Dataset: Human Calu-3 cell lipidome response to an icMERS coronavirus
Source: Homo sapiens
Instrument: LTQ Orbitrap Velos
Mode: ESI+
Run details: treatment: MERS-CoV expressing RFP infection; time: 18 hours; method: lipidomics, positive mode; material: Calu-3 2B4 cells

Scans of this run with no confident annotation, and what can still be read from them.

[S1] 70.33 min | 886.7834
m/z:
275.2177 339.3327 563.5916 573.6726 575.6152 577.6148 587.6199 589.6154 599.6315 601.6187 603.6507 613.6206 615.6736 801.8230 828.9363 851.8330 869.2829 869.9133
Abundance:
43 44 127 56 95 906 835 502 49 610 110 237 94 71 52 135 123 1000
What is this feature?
Tentative composition C56H104NO6+.

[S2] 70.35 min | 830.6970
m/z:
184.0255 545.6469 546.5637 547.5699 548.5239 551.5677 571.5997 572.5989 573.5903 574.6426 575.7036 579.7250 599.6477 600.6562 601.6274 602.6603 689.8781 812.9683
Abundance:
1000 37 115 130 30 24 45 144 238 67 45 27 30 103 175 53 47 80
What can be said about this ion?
Tentative composition C48H97NO7P+. This scan alone may not settle the call.

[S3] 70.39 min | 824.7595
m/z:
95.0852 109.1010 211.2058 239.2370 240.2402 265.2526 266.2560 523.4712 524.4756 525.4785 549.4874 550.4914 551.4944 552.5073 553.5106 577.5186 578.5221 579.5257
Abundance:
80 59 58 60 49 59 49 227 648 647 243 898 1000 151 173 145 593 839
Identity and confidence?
Tentative composition C51H100NO6+. What was isolated is the M+2 isotope of that ion.
